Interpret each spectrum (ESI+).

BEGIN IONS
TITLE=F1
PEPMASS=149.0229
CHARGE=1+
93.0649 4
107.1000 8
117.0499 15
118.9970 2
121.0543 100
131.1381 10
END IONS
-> Ion formula probably C8H5O3+. This scan alone may not settle the call. Much of the strong signal is not assigned to this ion. Elutes at 0.3 min.

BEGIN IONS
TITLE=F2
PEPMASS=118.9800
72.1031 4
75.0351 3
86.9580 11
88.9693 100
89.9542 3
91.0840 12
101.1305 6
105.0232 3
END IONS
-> Likely inorganic or metal-containing ion. This scan alone may not settle the call. Elutes at 0.3 min.

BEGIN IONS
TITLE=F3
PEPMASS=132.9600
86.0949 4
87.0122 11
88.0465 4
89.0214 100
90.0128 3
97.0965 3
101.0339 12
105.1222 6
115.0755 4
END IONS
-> Likely inorganic or metal-containing ion. This scan alone may not settle the call. Elutes at 0.6 min.

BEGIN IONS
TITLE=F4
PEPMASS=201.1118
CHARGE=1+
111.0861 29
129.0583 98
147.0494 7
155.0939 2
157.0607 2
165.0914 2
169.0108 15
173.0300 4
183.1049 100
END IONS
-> Ion formula probably C10H17O4+. This scan alone may not settle the call. Much of the strong signal is not assigned to this ion. Elutes at 0.6 min.

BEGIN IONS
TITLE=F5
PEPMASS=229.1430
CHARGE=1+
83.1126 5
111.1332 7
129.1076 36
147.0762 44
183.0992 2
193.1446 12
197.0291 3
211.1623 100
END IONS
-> Ion formula probably C12H21O4+. This scan alone may not settle the call. Much of the strong signal is not assigned to this ion. Elutes at 0.7 min.

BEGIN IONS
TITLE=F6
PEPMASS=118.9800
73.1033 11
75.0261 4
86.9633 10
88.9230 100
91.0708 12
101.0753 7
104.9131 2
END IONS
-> Likely inorganic or metal-containing ion. This scan alone may not settle the call. Elutes at 0.8 min.

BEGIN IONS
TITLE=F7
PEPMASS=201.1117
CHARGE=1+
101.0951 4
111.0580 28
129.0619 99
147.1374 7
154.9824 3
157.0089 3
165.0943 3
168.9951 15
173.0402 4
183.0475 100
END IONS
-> Ion formula probably C10H17O4+. This scan alone may not settle the call. Much of the strong signal is not assigned to this ion. Elutes at 1.1 min.

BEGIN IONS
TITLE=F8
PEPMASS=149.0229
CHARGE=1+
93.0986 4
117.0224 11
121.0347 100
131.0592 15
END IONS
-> Ion formula probably C8H5O3+. This scan alone may not settle the call. Much of the strong signal is not assigned to this ion. Elutes at 1.2 min.

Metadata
Source: Homo sapiens
Instrument: LTQ Orbitrap Velos (Thermo Scientific)
Material: maternal plasma
Study: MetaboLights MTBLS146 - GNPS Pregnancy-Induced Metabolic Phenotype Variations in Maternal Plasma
Tags: Homo sapiens
MassIVE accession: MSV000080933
